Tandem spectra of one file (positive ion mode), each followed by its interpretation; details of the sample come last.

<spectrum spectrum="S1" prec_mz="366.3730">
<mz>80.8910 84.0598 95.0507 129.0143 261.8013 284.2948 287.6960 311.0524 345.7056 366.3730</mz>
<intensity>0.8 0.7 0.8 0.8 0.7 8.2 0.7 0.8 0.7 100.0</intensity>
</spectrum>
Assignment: Tentative composition C24H48NO+. Estimated probability 0.68. RT = 13.7 min Energy setting: 21.
Ranked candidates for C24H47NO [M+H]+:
N-cyclohexyloctadecanamide, CCCCCCCCCCCCCCCCCC(=O)NC1CCCCC1, p=0.14
not listed, p=0.86
Assigned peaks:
284.2948: C18H38NO+ (C6H10 lost)
366.3730: precursor

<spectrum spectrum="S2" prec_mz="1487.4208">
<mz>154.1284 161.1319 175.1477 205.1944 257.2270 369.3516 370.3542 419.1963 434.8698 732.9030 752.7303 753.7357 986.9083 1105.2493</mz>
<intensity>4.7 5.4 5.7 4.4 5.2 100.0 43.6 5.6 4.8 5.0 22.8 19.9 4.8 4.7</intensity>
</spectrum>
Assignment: A weak lead: CE 24:1, C51H90O2, [2M+NH4]+. This ion alone may not settle the call. Estimated probability 0.51. RT = 13.7 min Energy setting: 21.
Assigned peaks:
161.1319: C12H17+
175.1477: C13H19+
205.1944: C15H25+
257.2270: C19H29+
369.3516: C27H45+

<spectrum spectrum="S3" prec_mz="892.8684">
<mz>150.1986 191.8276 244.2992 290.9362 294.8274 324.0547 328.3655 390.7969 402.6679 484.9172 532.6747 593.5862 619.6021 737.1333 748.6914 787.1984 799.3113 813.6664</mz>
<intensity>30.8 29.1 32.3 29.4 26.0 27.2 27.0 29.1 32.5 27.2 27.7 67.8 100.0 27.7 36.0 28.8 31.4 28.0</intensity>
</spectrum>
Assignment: Tentative composition C57H114NO5+. RT = 13.6 min Energy setting: 21.

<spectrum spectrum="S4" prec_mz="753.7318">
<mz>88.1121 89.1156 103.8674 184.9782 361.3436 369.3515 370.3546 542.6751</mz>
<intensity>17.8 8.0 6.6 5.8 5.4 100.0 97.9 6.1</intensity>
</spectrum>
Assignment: A weak lead: CE 24:1, C51H90O2, [M+NH4]+. What was isolated is the M+1 isotope of that ion. Estimated probability 0.52. RT = 13.6 min Energy setting: 21.

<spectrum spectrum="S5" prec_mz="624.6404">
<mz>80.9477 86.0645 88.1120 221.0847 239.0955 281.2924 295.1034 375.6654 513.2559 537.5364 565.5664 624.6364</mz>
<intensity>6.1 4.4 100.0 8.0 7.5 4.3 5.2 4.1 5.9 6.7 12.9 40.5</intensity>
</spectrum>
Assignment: Candidate ion formulas, none certain: C39H82N3O2+, score 0.17. The spectrum may be mixed. RT = 13.7 min Energy setting: 21.

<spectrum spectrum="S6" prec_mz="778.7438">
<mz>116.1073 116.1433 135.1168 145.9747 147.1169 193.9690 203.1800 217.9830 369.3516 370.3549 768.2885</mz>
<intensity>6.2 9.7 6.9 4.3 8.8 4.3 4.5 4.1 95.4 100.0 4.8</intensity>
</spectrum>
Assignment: The ion is C53H96NO2+. Much of the strong signal is not assigned to this ion. RT = 13.7 min Energy setting: 21.

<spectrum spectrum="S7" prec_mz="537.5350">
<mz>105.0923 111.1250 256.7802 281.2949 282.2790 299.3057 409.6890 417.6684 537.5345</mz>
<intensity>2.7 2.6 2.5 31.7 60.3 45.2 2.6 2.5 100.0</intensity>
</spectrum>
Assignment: Likely N-[2-(hexadecanoylamino)ethyl]hexadecanamide, CCCCCCCCCCCCCCCC(=O)NCCNC(=O)CCCCCCCCCCCCCCC or a close isomer (C34H68N2O2, [M+H]+). Likely class: Fatty Acyls. Estimated probability 0.71. RT = 13.7 min Energy setting: 21.
Ranked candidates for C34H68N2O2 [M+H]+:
N-[2-(hexadecanoylamino)ethyl]hexadecanamide, CCCCCCCCCCCCCCCC(=O)NCCNC(=O)CCCCCCCCCCCCCCC, p=0.71
2-hexyl-N-[2-(2-hexyldecanoylamino)ethyl]decanamide, CCCCCCCCC(CCCCCC)C(=O)NCCNC(=O)C(CCCCCC)CCCCCCCC, p=0.04
not listed, p=0.25
Assigned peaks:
281.2949: C18H37N2+
282.2790: C18H36NO+
299.3057: C18H39N2O+
537.5345: precursor

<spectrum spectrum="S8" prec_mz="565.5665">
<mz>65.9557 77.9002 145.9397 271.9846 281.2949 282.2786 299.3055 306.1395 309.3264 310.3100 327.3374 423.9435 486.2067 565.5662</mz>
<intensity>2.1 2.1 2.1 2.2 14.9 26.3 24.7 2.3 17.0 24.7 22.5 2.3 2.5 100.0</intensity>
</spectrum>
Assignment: Likely N-[2-(hexadecanoylamino)ethyl]octadecanamide, CCCCCCCCCCCCCCCCCC(=O)NCCNC(=O)CCCCCCCCCCCCCCC or a close isomer (C36H72N2O2, [M+H]+). Estimated probability 0.72. RT = 13.7 min Energy setting: 21.
Ranked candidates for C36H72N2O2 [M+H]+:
N-[2-(hexadecanoylamino)ethyl]octadecanamide, CCCCCCCCCCCCCCCCCC(=O)NCCNC(=O)CCCCCCCCCCCCCCC, p=0.72
not listed, p=0.28
Assigned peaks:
281.2949: C18H37N2+
282.2786: C18H36NO+
299.3055: C18H39N2O+
309.3264: C20H41N2+
310.3100: C20H40NO+
327.3374: C20H43N2O+
565.5662: precursor

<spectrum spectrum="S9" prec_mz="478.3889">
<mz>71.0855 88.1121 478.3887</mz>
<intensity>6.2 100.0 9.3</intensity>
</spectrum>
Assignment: Tentative composition C29H52NO4+. Likely class: Steroids and steroid derivatives. Estimated probability 0.85. RT = 13.7 min Energy setting: 21.
Assigned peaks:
71.0855: C5H11+
88.1121: C5H14N+
478.3887: precursor

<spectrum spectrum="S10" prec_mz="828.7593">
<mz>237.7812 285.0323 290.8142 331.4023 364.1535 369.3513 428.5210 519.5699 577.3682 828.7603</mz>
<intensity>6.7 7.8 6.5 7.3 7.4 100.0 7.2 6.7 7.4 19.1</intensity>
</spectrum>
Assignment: C57H98NO2+; most likely C57H94O2 as [M+NH4]+. No structure assigned. Estimated probability 0.71. RT = 13.7 min Energy setting: 21.
Assigned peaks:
369.3513: C27H45+
828.7603: precursor

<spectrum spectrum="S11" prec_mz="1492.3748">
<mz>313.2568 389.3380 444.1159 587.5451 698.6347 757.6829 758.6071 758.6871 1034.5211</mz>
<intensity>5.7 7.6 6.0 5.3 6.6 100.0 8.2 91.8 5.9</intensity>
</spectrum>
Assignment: Tentative composition C102H180NaO4+. This ion alone may not settle the call. Much of the strong signal is not assigned to this ion. RT = 13.7 min Energy setting: 21.

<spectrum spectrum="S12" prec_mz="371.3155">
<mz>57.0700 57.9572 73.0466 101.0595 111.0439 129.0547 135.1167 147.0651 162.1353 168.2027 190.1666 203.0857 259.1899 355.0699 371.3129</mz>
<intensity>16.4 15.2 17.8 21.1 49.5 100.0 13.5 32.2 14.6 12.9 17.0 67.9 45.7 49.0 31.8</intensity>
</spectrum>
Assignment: Likely Di(2-ethylhexyl) adipate, CCCCC(CC)COC(=O)CCCCC(=O)OCC(CC)CCCC (C22H42O4, [M+H]+). Likely class: Fatty Acyls. Estimated probability 0.86. RT = 13.7 min Energy setting: 21.
Ranked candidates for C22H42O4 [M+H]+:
Di(2-ethylhexyl) adipate, CCCCC(CC)COC(=O)CCCCC(=O)OCC(CC)CCCC, p=0.86
Dioctyl adipate, CCCCCCCCOC(=O)CCCCC(=O)OCCCCCCCC, p=0.03
not listed, p=0.11
Assigned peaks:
57.0700: C4H9+
101.0595: C5H9O2+
111.0439: C6H7O2+
129.0547: C6H9O3+
135.1167: C10H15+
147.0651: C6H11O4+
259.1899: C14H27O4+
371.3129: precursor

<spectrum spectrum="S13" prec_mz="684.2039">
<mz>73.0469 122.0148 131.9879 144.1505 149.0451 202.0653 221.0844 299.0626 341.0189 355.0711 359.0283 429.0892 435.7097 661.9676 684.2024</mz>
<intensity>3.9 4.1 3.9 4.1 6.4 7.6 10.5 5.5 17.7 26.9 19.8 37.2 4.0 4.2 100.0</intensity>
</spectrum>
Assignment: Likely siloxane background ion. Estimated probability 0.95. RT = 13.7 min Energy setting: 21.

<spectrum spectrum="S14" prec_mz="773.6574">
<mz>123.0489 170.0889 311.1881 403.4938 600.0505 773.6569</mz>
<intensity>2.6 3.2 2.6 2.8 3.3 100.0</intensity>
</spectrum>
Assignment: The ion is C51H90KO2+. This ion alone may not settle the call. RT = 13.7 min Energy setting: 21.

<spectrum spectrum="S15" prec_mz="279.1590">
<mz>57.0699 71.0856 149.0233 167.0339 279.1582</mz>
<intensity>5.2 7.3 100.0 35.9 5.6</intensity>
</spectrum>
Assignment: Tentatively MEHP, CCCCC(CC)COC(=O)c1ccccc1C(=O)O (C16H22O4, [M+H]+). Likely class: Benzene and substituted derivatives. Estimated probability 0.67. RT = 13.6 min Energy setting: 21.
Ranked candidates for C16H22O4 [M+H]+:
MEHP, CCCCC(CC)COC(=O)c1ccccc1C(=O)O, p=0.67
Octyl hydrogen phthalate, CCCCCCCCOC(=O)c1ccccc1C(=O)O, p=0.04
not listed, p=0.29
Assigned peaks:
57.0699: C4H9+
71.0856: C5H11+
149.0233: C8H5O3+
167.0339: C8H7O4+
279.1582: precursor

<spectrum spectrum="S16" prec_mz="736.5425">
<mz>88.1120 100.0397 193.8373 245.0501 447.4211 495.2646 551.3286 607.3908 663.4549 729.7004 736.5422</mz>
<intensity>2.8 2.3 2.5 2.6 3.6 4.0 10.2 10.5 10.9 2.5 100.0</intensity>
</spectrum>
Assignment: Candidate ion formulas, none certain: C46H75NO4P+, score 0.42. RT = 13.7 min Energy setting: 21.

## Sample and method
Organism or sample type: Homo sapiens; human cytomegalovirus
MS platform: Thermo Orbitrap Exploris 240
Study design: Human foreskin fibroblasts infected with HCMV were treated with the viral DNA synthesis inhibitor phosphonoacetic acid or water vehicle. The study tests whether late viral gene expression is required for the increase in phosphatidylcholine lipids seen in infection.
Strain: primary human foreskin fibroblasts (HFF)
Dose: 100 ug/mL
Treatment: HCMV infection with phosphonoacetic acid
Method: positive mode, reversed phase C18
Material: cultured primary fibroblast cells
Time: 72 hours post infection
Study: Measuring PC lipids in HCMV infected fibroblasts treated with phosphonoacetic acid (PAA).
